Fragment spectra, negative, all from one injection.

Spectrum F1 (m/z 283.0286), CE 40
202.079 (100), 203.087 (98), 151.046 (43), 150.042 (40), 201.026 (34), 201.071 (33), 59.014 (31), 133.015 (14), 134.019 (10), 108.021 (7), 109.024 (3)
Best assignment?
Fragments with one fitting formula: 59.014 C2H3O2-. The spectrum may be mixed. Retention 147 s.

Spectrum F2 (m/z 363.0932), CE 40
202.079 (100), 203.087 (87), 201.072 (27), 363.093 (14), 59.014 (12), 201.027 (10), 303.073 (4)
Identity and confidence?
Fragments with one fitting formula: 59.014 C2H3O2-. Candidate ion formulas, none certain: C18H20ClN2O2S-, score 0.22. Retention 147 s.

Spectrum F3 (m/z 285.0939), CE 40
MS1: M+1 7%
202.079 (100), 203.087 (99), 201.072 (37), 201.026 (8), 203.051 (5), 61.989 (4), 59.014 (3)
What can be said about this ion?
Candidate ion formulas, none certain: C17H14FO3-, score 0.27. Retention 148 s.

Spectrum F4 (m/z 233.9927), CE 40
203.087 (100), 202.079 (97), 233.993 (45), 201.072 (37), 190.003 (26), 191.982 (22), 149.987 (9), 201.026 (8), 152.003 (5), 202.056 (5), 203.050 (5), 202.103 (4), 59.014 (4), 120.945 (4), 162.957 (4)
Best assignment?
Mass differences fit C2H2O to 191.982, CO2 to 190.003. Retention 149 s.

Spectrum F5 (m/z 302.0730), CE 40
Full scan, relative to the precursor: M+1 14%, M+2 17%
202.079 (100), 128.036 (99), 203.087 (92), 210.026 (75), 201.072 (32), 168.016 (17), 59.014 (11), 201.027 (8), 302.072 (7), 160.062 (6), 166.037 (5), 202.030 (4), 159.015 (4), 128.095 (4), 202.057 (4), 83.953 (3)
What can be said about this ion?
Fragments with one fitting formula: 59.014 C2H3O2-. Retention 149 s.

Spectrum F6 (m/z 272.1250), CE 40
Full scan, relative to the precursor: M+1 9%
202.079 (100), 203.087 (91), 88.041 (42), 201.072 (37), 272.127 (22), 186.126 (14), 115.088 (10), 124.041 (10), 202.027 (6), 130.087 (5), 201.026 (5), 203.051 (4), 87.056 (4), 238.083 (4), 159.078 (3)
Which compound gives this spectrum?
Ion formula probably C11H18N3O5-. Much of the strong signal is not assigned to this ion. Retention 150 s.

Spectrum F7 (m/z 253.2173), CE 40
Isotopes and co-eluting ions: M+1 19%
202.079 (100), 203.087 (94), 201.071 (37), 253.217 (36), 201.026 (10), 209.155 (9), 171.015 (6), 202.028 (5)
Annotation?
Likely formula C16H30O2 ([M-H]-, ion C16H29O2-). Much of the strong signal is not assigned to this ion. Retention 155 s.

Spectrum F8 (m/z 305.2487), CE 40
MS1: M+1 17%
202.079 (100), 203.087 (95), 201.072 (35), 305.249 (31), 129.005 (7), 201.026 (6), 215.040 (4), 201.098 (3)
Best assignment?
Likely formula C20H34O2 ([M-H]-, ion C20H33O2-). Much of the strong signal is not assigned to this ion. Retention 155 s.

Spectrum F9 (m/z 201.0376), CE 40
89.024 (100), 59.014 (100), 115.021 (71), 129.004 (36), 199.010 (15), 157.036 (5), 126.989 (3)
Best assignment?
Fragments with one fitting formula: 89.024 C3H5O3-, 59.014 C2H3O2-. Often a marker: 89.024 (lactate); isomers are possible. The spectrum may be mixed. Retention 156 s.

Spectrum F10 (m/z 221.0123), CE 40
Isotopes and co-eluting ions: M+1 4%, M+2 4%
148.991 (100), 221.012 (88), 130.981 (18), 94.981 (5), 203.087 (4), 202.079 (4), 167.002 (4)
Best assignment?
Candidate ion formulas, none certain: C7H9O6S-, score 0.84; C9H6N2O3P-, score 0.12. The first would be C7H10O6S as [M-H]-. If C7H9O6S-: main product ions: 148.991 C4H5O4S-, 130.981 C4H3O3S-, 94.981 CH3O3S-. Retention 157 s.

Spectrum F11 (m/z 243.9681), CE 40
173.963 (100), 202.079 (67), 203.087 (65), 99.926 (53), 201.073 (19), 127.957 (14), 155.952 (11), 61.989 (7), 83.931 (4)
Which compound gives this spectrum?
Reads as metal adduct ion. Confidence 0.61. Retention 157 s.

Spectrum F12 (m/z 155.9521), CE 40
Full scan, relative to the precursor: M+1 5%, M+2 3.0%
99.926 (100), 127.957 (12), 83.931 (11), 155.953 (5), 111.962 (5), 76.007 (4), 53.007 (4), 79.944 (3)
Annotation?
Reads as inorganic or metal-containing ion. Confidence 0.80. Retention 158 s.

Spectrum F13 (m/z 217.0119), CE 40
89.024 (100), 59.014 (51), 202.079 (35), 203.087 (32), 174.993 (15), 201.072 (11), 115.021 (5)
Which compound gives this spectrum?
Fragments with one fitting formula: 89.024 C3H5O3-, 59.014 C2H3O2-. Often a marker: 89.024 (lactate); isomers are possible. The spectrum may be mixed. Retention 158 s.

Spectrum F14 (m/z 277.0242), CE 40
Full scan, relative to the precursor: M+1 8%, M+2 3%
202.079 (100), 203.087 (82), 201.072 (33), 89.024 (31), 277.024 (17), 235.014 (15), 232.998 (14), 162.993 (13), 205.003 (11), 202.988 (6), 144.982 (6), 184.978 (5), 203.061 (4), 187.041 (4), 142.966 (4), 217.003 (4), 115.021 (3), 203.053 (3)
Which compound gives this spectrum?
Mass differences fit C2H2O to 235.014. Fragments with one fitting formula: 89.024 C3H5O3-. Often a marker: 89.024 (lactate); isomers are possible. Retention 158 s.

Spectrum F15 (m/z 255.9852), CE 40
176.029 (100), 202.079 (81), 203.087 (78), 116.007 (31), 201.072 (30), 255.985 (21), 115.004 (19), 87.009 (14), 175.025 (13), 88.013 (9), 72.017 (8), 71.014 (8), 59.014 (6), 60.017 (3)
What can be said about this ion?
Ion formula C6H7O9S-; adduct and structure open. The selected precursor is its M+1 isotope peak. The spectrum may be mixed. Retention 159 s.

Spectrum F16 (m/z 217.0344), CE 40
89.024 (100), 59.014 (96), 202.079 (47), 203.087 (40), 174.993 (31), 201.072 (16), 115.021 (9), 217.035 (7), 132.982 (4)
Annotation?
Fragments with one fitting formula: 89.024 C3H5O3-, 59.014 C2H3O2-. Often a marker: 89.024 (lactate); isomers are possible. The spectrum may be mixed. Retention 159 s.

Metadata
Mass spectrometer: Thermo Orbitrap Exploris 120
Run details: run type: pooled QC; material: Colon; chromatography: HILIC; Premier ZHILIC column (2.1 × 100 mm, 1.7 μm)
Data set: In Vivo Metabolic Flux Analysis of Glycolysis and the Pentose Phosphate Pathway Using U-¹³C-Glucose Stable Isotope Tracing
